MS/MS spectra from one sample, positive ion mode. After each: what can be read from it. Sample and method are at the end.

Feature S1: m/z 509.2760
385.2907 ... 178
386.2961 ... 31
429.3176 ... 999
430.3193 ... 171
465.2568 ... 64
[M+Na]+ of C22H46O9S; a weak lead is C12-alkyl-5-ethoxy-sulfate, CCCCCCCCCCCCOCCOCCOCCOCCOCCOS(=O)(=O)O or something close to it. Class: Organic sulfuric acids and derivatives. This scan alone may not settle the call. Confidence 0.62. Retention time: 347 s.
Peak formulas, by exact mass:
429.3176 C22H46NaO6+ (SO3 lost)
385.2907 C20H42NaO5+
Possible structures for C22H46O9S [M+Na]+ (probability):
C12-alkyl-5-ethoxy-sulfate, CCCCCCCCCCCCOCCOCCOCCOCCOCCOS(=O)(=O)O 0.62
other 0.38

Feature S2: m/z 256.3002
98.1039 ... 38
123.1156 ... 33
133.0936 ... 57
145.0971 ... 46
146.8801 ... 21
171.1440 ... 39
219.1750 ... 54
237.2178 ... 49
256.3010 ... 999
Best ion formula, uncertain: C17H38N+. This scan alone may not settle the call. Retention time: 347 s.

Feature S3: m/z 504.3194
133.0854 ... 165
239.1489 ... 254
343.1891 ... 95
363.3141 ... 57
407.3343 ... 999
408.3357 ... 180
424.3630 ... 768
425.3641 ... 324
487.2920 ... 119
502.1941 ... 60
[M+NH4]+ of C22H46O9S; a weak lead is C12-alkyl-5-ethoxy-sulfate, CCCCCCCCCCCCOCCOCCOCCOCCOCCOS(=O)(=O)O or something close to it. Confidence 0.59. Retention time: 348 s.
Peak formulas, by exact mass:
487.2920 C22H47O9S+ (NH3 lost)
407.3343 C22H47O6+ (H3NO3S lost)
363.3141 C20H43O5+
133.0854 C6H13O3+
Possible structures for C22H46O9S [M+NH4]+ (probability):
C12-alkyl-5-ethoxy-sulfate, CCCCCCCCCCCCOCCOCCOCCOCCOCCOS(=O)(=O)O 0.59
other 0.41

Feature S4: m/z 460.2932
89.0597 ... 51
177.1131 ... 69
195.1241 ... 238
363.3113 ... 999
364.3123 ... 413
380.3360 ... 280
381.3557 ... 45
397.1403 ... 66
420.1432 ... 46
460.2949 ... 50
[M+NH4]+ of C20H42O8S; a weak lead is CCCCCCCCCCCCOCCOCCOCCOCCOS(=O)(=O)O or something close to it. Class: Organic sulfuric acids and derivatives. Confidence 0.61. Retention time: 348 s.
Peak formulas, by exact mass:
460.2949 C20H46NO8S+ (precursor)
363.3113 C20H43O5+ (H3NO3S lost)
195.1241 C8H19O5+
177.1131 C8H17O4+
89.0597 C4H9O2+
Possible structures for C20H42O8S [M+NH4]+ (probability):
CCCCCCCCCCCCOCCOCCOCCOCCOS(=O)(=O)O 0.61
other 0.39

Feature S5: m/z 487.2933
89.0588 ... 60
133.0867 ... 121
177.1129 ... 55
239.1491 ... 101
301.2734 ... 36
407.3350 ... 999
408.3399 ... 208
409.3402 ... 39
[M+H]+ of C22H46O9S; probably C12-alkyl-5-ethoxy-sulfate, CCCCCCCCCCCCOCCOCCOCCOCCOCCOS(=O)(=O)O or a near isomer. Class: Organic sulfuric acids and derivatives. Confidence 0.74. Retention time: 349 s.
Peak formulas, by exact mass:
407.3350 C22H47O6+ (SO3 lost)
239.1491 C10H23O6+
177.1129 C8H17O4+
133.0867 C6H13O3+
89.0588 C4H9O2+
Possible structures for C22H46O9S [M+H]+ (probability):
C12-alkyl-5-ethoxy-sulfate, CCCCCCCCCCCCOCCOCCOCCOCCOCCOS(=O)(=O)O 0.74
other 0.26

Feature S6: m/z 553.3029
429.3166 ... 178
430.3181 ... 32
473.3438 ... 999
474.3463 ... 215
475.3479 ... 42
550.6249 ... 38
[M+Na]+ of C24H50O10S; a weak lead is CCCCCCCCCCCCOCCOCCOCCOCCOCCOCCOS(=O)(=O)O or something close to it. Class: Organic sulfuric acids and derivatives. Confidence 0.66. Retention time: 350 s.
Peak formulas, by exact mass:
473.3438 C24H50NaO7+ (SO3 lost)
429.3166 C22H46NaO6+
Possible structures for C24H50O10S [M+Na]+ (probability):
CCCCCCCCCCCCOCCOCCOCCOCCOCCOCCOS(=O)(=O)O 0.66
other 0.34

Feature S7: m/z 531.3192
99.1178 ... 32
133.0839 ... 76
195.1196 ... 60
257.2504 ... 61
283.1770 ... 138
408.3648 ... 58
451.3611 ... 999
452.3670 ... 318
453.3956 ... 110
[M+H]+ of C24H50O10S; a weak lead is CCCCCCCCCCCCOCCOCCOCCOCCOCCOCCOS(=O)(=O)O or something close to it. Class: Organic sulfuric acids and derivatives. Confidence 0.62. Retention time: 350 s.
Peak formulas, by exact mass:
451.3611 C24H51O7+ (SO3 lost)
283.1770 C12H27O7+
195.1196 C12H19S+
133.0839 C6H13O3+
Possible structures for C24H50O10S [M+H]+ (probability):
CCCCCCCCCCCCOCCOCCOCCOCCOCCOCCOS(=O)(=O)O 0.62
other 0.38

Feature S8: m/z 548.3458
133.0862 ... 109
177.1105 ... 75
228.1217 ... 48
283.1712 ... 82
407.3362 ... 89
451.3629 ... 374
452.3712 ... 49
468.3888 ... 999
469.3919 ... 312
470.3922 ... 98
Best ion formula, uncertain: C24H54NO10S+. Retention time: 351 s.

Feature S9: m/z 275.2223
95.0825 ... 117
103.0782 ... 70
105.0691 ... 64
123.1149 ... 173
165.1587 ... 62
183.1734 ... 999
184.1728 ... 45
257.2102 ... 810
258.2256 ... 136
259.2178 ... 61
Likely the lipid MG 12:0 (C15H30O4, [M+H]+). Confidence 0.77. Retention time: 351 s.
Peak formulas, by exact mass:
257.2102 C15H29O3+ (H2O lost)
183.1734 C12H23O+ (C3H8O3 lost)
123.1149 C9H15+
105.0691 C8H9+

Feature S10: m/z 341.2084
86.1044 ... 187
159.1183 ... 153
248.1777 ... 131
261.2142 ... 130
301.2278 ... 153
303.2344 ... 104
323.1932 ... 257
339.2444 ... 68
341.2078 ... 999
Best ion formula, uncertain: C20H30NaO3+. Another ion of the same compound would help confirm this. Retention time: 353 s.

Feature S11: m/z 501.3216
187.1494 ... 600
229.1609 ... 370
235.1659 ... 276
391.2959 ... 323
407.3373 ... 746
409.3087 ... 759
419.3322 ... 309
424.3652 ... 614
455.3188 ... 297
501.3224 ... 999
Best ion formula, uncertain: C30H45O6+. Confidence 0.84. Retention time: 354 s.
Peak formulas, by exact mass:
501.3224 C30H45O6+ (precursor)
455.3188 C29H43O4+ (CH2O2 lost)
409.3087 C28H41O2+ (C2H4O4 lost)
391.2959 C28H39O+
229.1609 C16H21O+
187.1494 C14H19+

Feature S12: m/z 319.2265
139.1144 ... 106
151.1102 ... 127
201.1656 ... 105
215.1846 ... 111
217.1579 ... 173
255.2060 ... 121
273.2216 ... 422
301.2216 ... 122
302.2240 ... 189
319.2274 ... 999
The ion is C20H31O3+. Retention time: 354 s.

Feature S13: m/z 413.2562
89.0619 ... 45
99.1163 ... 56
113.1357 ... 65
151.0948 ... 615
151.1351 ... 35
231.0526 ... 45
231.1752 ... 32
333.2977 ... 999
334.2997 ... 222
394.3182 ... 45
[M+H]+ of C19H40O7S; a weak lead is 2-[2-(2-tridecoxyethoxy)ethoxy]ethyl hydrogen sulfate, CCCCCCCCCCCCCOCCOCCOCCOS(=O)(=O)O or something close to it. Class: Organic sulfuric acids and derivatives. Confidence 0.58. Retention time: 354 s.
Peak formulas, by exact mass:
333.2977 C19H41O4+ (SO3 lost)
231.0526 C6H15O7S+
151.0948 C6H15O4+
99.1163 C7H15+
Possible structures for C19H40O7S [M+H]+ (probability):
2-[2-(2-tridecoxyethoxy)ethoxy]ethyl hydrogen sulfate, CCCCCCCCCCCCCOCCOCCOCCOS(=O)(=O)O 0.58
other 0.42

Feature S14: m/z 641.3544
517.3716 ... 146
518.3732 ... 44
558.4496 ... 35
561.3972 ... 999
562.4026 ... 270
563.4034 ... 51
Ion C28H58NaO12S+, likely [M+Na]+ of C28H58O12S; structure open. Another ion of the same compound would help confirm this. Confidence 0.79. Retention time: 354 s.
Peak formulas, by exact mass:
561.3972 C28H58NaO9+ (SO3 lost)
517.3716 C26H54NaO8+

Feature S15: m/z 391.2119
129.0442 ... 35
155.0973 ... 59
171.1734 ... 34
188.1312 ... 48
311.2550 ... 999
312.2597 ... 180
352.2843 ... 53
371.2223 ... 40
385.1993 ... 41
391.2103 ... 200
Best ion formula, uncertain: C17H36NaO6S+. This scan alone may not settle the call. Confidence 0.70. Retention time: 356 s.
Peak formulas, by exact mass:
391.2103 C17H36NaO6S+ (precursor)
311.2550 C17H36NaO3+ (SO3 lost)
Possible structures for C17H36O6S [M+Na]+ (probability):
2-(2-tridecoxyethoxy)ethyl hydrogen sulfate, CCCCCCCCCCCCCOCCOCCOS(=O)(=O)O 0.26
other 0.74

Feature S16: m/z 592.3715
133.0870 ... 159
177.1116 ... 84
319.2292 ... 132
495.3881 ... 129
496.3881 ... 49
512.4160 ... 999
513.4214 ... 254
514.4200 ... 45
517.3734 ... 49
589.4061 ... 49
Best ion formula, uncertain: C26H58NO11S+. Retention time: 356 s.

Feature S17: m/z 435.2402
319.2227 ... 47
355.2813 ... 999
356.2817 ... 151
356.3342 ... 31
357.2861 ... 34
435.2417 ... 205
Ion C19H40NaO7S+, likely [M+Na]+ of C19H40O7S; structure open. Class: Organic sulfuric acids and derivatives. Confidence 0.85. Retention time: 357 s.
Peak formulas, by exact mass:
435.2417 C19H40NaO7S+ (precursor)
355.2813 C19H40NaO4+ (SO3 lost)
Possible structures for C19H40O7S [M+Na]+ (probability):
2-[2-(2-tridecoxyethoxy)ethoxy]ethyl hydrogen sulfate, CCCCCCCCCCCCCOCCOCCOCCOS(=O)(=O)O 0.40
other 0.60

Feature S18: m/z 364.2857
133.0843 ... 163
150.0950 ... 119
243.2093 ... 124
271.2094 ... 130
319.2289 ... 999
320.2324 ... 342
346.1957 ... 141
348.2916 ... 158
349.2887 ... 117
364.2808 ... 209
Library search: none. Candidate ion formulas, none certain: C22H38NO3+, score 0.60. If right, neutral C22H37NO3, [M+H]+. If C22H38NO3+: peaks explained: 319.2289 C20H31O3+, 243.2093 C18H27+. Precursor loses C2H7N to 319.2289. Retention time: 358 s.

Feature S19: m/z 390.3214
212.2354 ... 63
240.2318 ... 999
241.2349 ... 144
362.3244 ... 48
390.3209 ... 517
Ion C21H44NO5+, likely [M+H]+ of C21H43NO5; structure open. Confidence 0.82. Retention time: 360 s.
Peak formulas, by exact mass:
390.3209 C21H44NO5+ (precursor)
362.3244 C20H44NO4+ (CO lost)
240.2318 C15H30NO+
212.2354 C14H30N+
Possible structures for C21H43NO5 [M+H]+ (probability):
CCCCCCCCCCCCN(C=O)CCOCCOCCOCCO (in silico) 0.23
other 0.77

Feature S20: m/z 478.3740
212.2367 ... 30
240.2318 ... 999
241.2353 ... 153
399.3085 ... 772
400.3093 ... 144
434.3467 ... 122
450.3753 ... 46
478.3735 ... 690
Best ion formula, uncertain: C25H52NO7+. Confidence 0.54. Retention time: 362 s.
Peak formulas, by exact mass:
478.3735 C25H52NO7+ (precursor)
450.3753 C24H52NO6+ (CO lost)
434.3467 C23H48NO6+ (C2H4O lost)
399.3085 C23H43O5+ (C2H9NO2 lost)
240.2318 C15H30NO+
Possible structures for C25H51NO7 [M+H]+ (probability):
CCCCCCCCCCCCN(C=O)CCOCCOCCOCCOCCOCCO (in silico) 0.20
other 0.80

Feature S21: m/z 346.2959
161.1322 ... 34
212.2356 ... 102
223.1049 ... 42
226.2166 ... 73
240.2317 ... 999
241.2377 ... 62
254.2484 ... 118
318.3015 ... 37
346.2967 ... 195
Ion C19H40NO4+, likely [M+H]+ of C19H39NO4; structure open. Confidence 0.79. Retention time: 363 s.
Peak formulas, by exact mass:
346.2967 C19H40NO4+ (precursor)
254.2484 C16H32NO+ (C3H8O3 lost)
240.2317 C15H30NO+
226.2166 C14H28NO+
212.2356 C14H30N+
Possible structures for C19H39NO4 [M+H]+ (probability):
CCCCCCCCCCCCN(C=O)CCOCCOCCO (in silico) 0.15
other 0.85

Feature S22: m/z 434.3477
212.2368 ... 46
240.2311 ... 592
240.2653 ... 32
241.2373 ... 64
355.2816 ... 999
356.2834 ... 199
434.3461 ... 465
Ion C23H48NO6+, likely [M+H]+ of C23H47NO6; structure open. This scan alone may not settle the call. Confidence 0.76. Retention time: 363 s.
Peak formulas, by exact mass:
434.3461 C23H48NO6+ (precursor)
355.2816 C21H39O4+ (C2H9NO2 lost)
240.2311 C15H30NO+
212.2368 C14H30N+
Possible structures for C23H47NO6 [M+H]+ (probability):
CCCCCCCCCCCCN(C=O)CCOCCOCCOCCOCCO (in silico) 0.17
other 0.83

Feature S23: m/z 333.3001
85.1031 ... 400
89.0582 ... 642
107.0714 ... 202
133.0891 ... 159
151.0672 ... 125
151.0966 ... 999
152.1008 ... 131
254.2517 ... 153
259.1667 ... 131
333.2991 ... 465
Ion C19H41O4+, likely [M+H]+ of C19H40O4; structure open. This scan alone may not settle the call. Confidence 0.81. Retention time: 364 s.
Peak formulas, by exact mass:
333.2991 C19H41O4+ (precursor)
151.0966 C6H15O4+
107.0714 C4H11O3+
Possible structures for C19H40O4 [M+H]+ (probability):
2-[2-(2-tridecoxyethoxy)ethoxy]ethanol, CCCCCCCCCCCCCOCCOCCOCCO 0.31
2-[2-(2-tridecan-6-yloxyethoxy)ethoxy]ethanol, CCCCCCCC(CCCCC)OCCOCCOCCO 0.03
2-[2-(2-tridecan-5-yloxyethoxy)ethoxy]ethanol, CCCCCCCCC(CCCC)OCCOCCOCCO 0.03
other 0.63

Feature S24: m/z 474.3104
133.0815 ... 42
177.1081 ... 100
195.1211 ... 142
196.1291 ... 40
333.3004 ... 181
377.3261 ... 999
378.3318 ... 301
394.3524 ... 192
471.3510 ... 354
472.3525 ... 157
Ion C21H48NO8S+, likely [M+NH4]+ of C21H44O8S; structure open. Class: Organic sulfuric acids and derivatives. Confidence 0.76. Retention time: 364 s.
Peak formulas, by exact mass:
377.3261 C21H45O5+ (H3NO3S lost)
333.3004 C19H41O4+
Possible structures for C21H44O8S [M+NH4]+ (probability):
CCCCCCCCCCCCCOCCOCCOCCOCCOS(=O)(=O)O 0.52
other 0.48

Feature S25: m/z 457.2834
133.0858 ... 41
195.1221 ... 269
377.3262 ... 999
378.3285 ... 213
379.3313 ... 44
[M+H]+ of C21H44O8S; a weak lead is CCCCCCCCCCCCCOCCOCCOCCOCCOS(=O)(=O)O or something close to it. Class: Organic sulfuric acids and derivatives. Confidence 0.64. Retention time: 365 s.
Peak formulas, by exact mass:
377.3262 C21H45O5+ (SO3 lost)
133.0858 C6H13O3+
Possible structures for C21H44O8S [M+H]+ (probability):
CCCCCCCCCCCCCOCCOCCOCCOCCOS(=O)(=O)O 0.64
other 0.36

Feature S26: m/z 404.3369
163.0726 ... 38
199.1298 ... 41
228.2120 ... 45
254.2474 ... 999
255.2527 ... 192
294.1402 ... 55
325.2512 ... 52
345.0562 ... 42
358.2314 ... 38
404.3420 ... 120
Ion C22H46NO5+, likely [M+H]+ of C22H45NO5; structure open. This scan alone may not settle the call. Confidence 0.83. Retention time: 367 s.
Peak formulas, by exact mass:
254.2474 C16H32NO+
Possible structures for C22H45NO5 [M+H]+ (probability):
CCCCCCCCCCCCCC(=O)NCCOCCOCCOCCO (in silico) 0.17
other 0.83

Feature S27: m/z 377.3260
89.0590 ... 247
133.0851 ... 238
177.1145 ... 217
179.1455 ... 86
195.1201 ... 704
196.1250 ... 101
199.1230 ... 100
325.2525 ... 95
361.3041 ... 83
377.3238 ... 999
Ion C21H45O5+, likely [M+H]+ of C21H44O5; structure open. Class: Organooxygen compounds. Confidence 0.86. Retention time: 367 s.
Peak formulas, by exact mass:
377.3238 C21H45O5+ (precursor)
195.1201 C8H19O5+
Possible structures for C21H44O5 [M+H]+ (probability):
2-[2-[2-(2-tridecoxyethoxy)ethoxy]ethoxy]ethanol, CCCCCCCCCCCCCOCCOCCOCCOCCO 0.45
1-[2-[2-[2-(2-pentoxyethoxy)ethoxy]ethoxy]ethoxy]octane, CCCCCCCCOCCOCCOCCOCCOCCCCC 0.07
1-[2-[2-[2-(2-hexoxyethoxy)ethoxy]ethoxy]ethoxy]heptane, CCCCCCCOCCOCCOCCOCCOCCCCCC 0.04
other 0.44

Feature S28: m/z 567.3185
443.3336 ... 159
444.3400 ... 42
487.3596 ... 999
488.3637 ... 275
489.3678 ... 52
[M+Na]+ of C25H52O10S; probably CCCCCCCCCCCCCOCCOCCOCCOCCOCCOCCOS(=O)(=O)O or a near isomer. Class: Organic sulfuric acids and derivatives. Confidence 0.72. Retention time: 368 s.
Peak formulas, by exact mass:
487.3596 C25H52NaO7+ (SO3 lost)
443.3336 C23H48NaO6+
Possible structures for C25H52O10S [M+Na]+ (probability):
CCCCCCCCCCCCCOCCOCCOCCOCCOCCOCCOS(=O)(=O)O 0.72
other 0.28

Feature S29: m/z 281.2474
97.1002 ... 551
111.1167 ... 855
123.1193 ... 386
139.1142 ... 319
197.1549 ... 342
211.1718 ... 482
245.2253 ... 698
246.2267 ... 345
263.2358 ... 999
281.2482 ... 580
The ion is C18H33O2+. Retention time: 368 s.

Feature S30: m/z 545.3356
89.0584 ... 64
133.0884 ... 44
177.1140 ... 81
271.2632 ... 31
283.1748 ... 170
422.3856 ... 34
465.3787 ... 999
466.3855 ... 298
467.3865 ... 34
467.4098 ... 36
[M+H]+ of C25H52O10S; a weak lead is CCCCCCCCCCCCCOCCOCCOCCOCCOCCOCCOS(=O)(=O)O or something close to it. Class: Organic sulfuric acids and derivatives. Confidence 0.63. Retention time: 369 s.
Peak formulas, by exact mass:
465.3787 C25H53O7+ (SO3 lost)
89.0584 C4H9O2+
Possible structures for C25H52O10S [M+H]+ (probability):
CCCCCCCCCCCCCOCCOCCOCCOCCOCCOCCOS(=O)(=O)O 0.63
other 0.37

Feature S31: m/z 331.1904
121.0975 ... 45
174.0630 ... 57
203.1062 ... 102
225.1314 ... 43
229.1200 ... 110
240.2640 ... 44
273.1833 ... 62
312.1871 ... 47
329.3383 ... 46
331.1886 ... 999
Best ion formula, uncertain: C20H27O4+. Retention time: 370 s.

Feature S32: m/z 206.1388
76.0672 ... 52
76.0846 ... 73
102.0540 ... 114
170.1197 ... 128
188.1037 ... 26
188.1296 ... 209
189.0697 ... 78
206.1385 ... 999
Likely Dexpanthenol, CC(C)(CO)C(O)C(=O)NCCCO (C9H19NO4, [M+H]+). Class: Fatty Acyls. This scan alone may not settle the call. Confidence 0.87. Retention time: 371 s.
Peak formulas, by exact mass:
206.1385 C9H20NO4+ (precursor)
188.1296 C9H18NO3+ (H2O lost)
102.0540 C4H8NO2+ from *C(=O)NCCCO
Possible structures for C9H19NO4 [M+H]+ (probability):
Dexpanthenol, CC(C)(CO)C(O)C(=O)NCCCO 0.87
other 0.13

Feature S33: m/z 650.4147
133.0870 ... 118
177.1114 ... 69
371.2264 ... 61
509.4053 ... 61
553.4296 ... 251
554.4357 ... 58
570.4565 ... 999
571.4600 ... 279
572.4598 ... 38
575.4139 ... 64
Best ion formula, uncertain: C29H64NO12S+. Another ion of the same compound would help confirm this. Retention time: 375 s.

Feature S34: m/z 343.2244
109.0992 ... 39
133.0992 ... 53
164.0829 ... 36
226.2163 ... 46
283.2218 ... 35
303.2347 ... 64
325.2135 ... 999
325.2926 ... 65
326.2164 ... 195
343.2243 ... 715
Ion C20H32NaO3+, likely [M+Na]+ of C20H32O3; structure open. Confidence 0.71. Retention time: 375 s.
Peak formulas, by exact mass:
343.2243 C20H32NaO3+ (precursor)
325.2135 C20H30NaO2+ (H2O lost)
303.2347 C20H31O2+ (HNaO lost)
Possible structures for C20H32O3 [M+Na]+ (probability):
C=CC(C)(O)CCC1C(=C)CCC2C(C)(C(=O)O)CCCC12C 0.10
other 0.90

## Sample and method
Organism or sample type: Homo sapiens
Acquired on: maXis
Preparation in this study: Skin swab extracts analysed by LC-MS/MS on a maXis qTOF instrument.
Material: skin swab extract
Dataset: skin swabs
